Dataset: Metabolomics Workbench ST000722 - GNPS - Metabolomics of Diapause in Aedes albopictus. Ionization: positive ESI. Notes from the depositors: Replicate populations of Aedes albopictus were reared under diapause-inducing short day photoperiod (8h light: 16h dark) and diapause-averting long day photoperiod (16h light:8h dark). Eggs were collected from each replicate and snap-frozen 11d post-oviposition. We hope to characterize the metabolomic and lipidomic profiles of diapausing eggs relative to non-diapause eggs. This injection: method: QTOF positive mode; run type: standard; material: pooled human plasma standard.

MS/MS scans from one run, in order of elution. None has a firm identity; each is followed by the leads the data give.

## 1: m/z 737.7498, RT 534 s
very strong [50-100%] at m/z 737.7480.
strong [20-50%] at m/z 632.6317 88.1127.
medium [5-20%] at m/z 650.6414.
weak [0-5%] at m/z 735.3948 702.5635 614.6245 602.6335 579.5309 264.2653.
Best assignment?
By mass alone: 88.1127 C5H14N+. Formula candidates: C47H97N2O3+ (46% of fragment height). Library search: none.

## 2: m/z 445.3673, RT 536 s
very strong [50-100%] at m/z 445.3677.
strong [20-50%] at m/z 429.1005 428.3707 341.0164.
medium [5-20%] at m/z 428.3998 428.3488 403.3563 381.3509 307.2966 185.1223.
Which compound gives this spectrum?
Mass differences fit C2H2O to 403.3563, CH2O2 + H2O to 381.3509. Best ion formula, uncertain: C29H49O3+. This spectrum alone may not be enough to confirm it.

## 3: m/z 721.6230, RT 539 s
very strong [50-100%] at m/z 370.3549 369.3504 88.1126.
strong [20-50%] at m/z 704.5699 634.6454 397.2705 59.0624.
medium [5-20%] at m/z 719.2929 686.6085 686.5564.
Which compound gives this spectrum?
Best ion formula, uncertain: C47H81N2O3+. Another ion of the same compound would help confirm this.

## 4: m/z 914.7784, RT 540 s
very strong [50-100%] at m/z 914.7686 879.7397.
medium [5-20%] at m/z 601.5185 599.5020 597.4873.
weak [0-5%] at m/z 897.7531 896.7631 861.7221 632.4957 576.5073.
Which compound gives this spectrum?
Mass differences fit H2O + NH3 to 879.7397. No confident formula. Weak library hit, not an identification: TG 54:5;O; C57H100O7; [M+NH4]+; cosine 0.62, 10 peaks. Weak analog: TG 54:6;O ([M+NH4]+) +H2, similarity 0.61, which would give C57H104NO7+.

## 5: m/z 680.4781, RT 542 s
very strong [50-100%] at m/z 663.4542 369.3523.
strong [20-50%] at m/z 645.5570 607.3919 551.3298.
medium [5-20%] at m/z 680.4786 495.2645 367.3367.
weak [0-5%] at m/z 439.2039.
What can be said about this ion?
Mass differences fit NH3 to 663.4542. [M+NH4]+ of C42H63O4P; best candidate, uncertain: Tris(2,4-di-tert-butylphenyl)phosphate, CC(C)(C)c1ccc(OP(=O)(Oc2ccc(C(C)(C)C)cc2C(C)(C)C)Oc2ccc(C(C)(C)C)cc2C(C)(C)C)c(C(C)(C)C)c1.
Structure candidates for C42H63O4P [M+NH4]+, most likely first: Tris(2,4-di-tert-butylphenyl)phosphate, CC(C)(C)c1ccc(OP(=O)(Oc2ccc(C(C)(C)C)cc2C(C)(C)C)Oc2ccc(C(C)(C)C)cc2C(C)(C)C)c(C(C)(C)C)c1, p=0.62; tris(3,5-ditert-butylphenyl) phosphate, CC(C)(C)c1cc(OP(=O)(Oc2cc(C(C)(C)C)cc(C(C)(C)C)c2)Oc2cc(C(C)(C)C)cc(C(C)(C)C)c2)cc(C(C)(C)C)c1, p=0.04; none of these, p=0.34

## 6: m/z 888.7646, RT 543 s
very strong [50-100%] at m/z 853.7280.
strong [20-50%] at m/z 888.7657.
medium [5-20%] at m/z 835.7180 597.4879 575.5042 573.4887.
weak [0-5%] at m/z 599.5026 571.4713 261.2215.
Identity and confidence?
Mass differences fit H2O + NH3 to 853.7280. Fragment formulas: 853.7280 C55H97O6+, 835.7180 C55H95O5+, 575.5042 C37H67O4+, 573.4887 C37H65O4+. Likely formula C55H98O7 ([M+NH4]+, ion C55H102NO7+). Class: Glycerolipids.

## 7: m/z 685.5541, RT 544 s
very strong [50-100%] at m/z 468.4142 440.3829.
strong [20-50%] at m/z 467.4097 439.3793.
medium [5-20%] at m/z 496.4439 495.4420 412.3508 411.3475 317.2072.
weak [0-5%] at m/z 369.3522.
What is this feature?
Composition C45H74NaO3+; not identified further. Another ion of the same compound would help confirm this. Much of the strong signal is not assigned to this ion.

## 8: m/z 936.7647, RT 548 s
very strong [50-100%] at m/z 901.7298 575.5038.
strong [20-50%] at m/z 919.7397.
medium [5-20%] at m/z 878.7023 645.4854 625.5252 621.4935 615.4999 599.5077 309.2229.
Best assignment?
Mass differences fit NH3 to 919.7397, H2O + NH3 to 901.7298. Peaks explained: 919.7397 C59H99O7+, 901.7298 C59H97O6+, 575.5038 C37H67O4+. Best ion formula, uncertain: C59H102NO7+.

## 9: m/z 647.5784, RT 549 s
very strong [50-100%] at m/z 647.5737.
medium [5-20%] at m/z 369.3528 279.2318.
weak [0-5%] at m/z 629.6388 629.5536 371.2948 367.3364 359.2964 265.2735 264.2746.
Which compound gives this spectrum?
Formula candidates: C45H75O2+ (41% of fragment height). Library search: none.

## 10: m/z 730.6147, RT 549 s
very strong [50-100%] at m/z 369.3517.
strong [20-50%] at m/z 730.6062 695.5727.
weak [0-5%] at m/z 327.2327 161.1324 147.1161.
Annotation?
Assigned ions: 695.5727 C49H75O2+, 369.3517 C27H45+. Probably CE 22:6;O, C49H76O3, as [M+NH4]+.

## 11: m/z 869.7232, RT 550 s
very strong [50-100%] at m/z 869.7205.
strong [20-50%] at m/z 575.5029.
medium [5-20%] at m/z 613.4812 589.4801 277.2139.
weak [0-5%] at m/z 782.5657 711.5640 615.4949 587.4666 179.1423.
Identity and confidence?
Assigned ions: 613.4812 C39H65O5+, 575.5029 C37H67O4+. Best ion formula, uncertain: C55H97O7+.

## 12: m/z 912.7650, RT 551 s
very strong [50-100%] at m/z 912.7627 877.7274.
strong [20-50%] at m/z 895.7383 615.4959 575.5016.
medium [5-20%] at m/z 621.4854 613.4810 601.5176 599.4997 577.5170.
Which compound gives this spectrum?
Mass differences fit NH3 to 895.7383, H2O + NH3 to 877.7274. Assigned ions: 895.7383 C57H99O7+, 877.7274 C57H97O6+. Best ion formula, uncertain: C57H102NO7+.

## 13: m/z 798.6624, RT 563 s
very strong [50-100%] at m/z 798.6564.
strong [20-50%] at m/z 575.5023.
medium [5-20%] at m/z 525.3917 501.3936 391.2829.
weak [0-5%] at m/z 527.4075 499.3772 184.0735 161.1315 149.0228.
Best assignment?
Fragments: 575.5023 C37H67O4+, 391.2829 C24H39O4+. Best ion formula, uncertain: C50H88NO6+.

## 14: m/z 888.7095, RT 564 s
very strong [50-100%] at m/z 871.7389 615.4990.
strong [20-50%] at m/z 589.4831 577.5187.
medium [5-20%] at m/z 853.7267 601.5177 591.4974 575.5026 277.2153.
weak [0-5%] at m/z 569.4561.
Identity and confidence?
Main product ions: 615.4990 C39H67O5+, 589.4831 C37H65O5+, 577.5187 C37H69O4+. Composition C57H94NO6+; not identified further. Class: Glycerolipids.

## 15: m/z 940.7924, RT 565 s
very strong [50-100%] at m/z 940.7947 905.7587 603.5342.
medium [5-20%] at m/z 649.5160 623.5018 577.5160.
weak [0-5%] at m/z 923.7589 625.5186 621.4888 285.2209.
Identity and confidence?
Mass differences fit H2O + NH3 to 905.7587. Assigned ions: 905.7587 C59H101O6+, 623.5018 C41H67O4+, 603.5342 C39H71O4+. Best ion formula, uncertain: C59H106NO7+.

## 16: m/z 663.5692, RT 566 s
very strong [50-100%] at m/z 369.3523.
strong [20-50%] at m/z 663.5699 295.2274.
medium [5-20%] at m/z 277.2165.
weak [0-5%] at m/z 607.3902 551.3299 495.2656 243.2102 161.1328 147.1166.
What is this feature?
Fragments: 369.3523 C27H45+, 295.2274 C18H31O3+, 277.2165 C18H29O2+. Likely formula C45H74O3 ([M+H]+, ion C45H75O3+). Class: Steroids and steroid derivatives.
Structure candidates for C45H74O3 [M+H]+, most likely first: CCCCCc1oc(CCCCCCC(=O)OC2CCC3(C)C(=CCC4C3CCC3(C)C(C(C)CCCC(C)C)CCC43)C2)c(C)c1C, p=0.14; none of these, p=0.86

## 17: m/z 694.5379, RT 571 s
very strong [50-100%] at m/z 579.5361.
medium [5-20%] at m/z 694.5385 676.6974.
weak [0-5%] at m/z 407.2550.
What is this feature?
Best ion formula, uncertain: C37H77NO8P+. Another ion of the same compound would help confirm this.

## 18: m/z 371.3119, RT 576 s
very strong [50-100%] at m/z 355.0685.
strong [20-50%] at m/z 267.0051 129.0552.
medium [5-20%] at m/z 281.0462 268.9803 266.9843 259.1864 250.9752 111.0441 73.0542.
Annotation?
By mass alone: 129.0552 C6H9O3+, 111.0441 C6H7O2+. No confident formula. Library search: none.

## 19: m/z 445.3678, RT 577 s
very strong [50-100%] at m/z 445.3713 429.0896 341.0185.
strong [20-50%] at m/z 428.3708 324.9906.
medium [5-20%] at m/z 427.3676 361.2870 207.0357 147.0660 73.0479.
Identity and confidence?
Reads as siloxane background ion.

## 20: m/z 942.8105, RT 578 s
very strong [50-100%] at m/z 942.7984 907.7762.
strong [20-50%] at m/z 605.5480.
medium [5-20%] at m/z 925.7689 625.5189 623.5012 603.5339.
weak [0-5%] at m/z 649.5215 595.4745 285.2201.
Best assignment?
Mass differences fit H2O + NH3 to 907.7762. Fragment formulas: 907.7762 C59H103O6+, 625.5189 C41H69O4+, 605.5480 C39H73O4+, 603.5339 C39H71O4+. Best ion formula, uncertain: C59H108NO7+.

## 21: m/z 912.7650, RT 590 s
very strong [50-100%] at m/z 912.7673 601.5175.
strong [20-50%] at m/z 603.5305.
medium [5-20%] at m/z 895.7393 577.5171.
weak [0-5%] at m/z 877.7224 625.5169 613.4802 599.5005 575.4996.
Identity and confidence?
Mass differences fit NH3 to 895.7393. Peaks explained: 895.7393 C57H99O7+, 601.5175 C39H69O4+, 599.5005 C39H67O4+, 577.5171 C37H69O4+. Best ion formula, uncertain: C57H102NO7+.

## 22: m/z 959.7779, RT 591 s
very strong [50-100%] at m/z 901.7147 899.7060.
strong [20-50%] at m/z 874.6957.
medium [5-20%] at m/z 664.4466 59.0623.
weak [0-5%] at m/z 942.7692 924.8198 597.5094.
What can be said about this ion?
Best ion formula, uncertain: C61H103N2O6+. Another ion of the same compound would help confirm this.

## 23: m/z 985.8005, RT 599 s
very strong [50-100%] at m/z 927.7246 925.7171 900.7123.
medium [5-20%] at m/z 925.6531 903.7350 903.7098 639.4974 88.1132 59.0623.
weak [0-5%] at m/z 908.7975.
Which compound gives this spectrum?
Best ion formula, uncertain: C63H105N2O6+. Another ion of the same compound would help confirm this.

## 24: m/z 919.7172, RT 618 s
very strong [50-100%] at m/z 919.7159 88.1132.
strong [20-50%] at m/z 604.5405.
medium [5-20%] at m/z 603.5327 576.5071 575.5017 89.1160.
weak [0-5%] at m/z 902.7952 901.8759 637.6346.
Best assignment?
Composition C57H100KO6+; not identified further. Another ion of the same compound would help confirm this.

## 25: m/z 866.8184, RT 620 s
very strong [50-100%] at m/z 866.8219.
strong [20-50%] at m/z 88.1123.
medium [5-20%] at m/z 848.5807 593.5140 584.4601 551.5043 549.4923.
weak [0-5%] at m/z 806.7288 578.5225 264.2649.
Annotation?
Best ion formula, uncertain: C54H108NO6+.

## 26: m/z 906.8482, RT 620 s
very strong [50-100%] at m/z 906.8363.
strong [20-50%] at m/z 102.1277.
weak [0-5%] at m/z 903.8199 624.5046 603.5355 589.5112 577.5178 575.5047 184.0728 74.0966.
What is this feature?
Best ion formula, uncertain: C57H112NO6+.

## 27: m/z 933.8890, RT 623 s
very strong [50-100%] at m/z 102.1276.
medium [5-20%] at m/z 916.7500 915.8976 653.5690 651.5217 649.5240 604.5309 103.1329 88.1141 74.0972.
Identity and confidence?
By mass alone: 102.1276 C6H16N+, 74.0972 C4H12N+. No confident formula. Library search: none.

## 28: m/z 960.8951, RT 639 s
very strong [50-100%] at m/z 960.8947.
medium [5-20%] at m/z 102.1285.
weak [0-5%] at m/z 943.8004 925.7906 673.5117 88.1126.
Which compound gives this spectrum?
Best ion formula, uncertain: C61H118NO6+. Class: Glycerolipids.

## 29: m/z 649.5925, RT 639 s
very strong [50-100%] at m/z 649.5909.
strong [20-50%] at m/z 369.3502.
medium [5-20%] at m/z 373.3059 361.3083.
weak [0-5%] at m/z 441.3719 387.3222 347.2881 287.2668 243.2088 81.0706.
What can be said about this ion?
Peaks explained: 441.3719 C30H49O2+, 369.3502 C27H45+, 361.3083 C24H41O2+, 81.0706 C6H9+. A weak lead: CE 18:2, C45H76O2, [M+H]+.

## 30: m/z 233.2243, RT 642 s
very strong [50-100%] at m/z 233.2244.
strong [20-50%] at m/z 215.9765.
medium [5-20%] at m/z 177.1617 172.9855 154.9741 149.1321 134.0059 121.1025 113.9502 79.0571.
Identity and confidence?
Mass differences fit C4H8 to 177.1617. By mass alone: 149.1321 C11H17+. No confident formula. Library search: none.
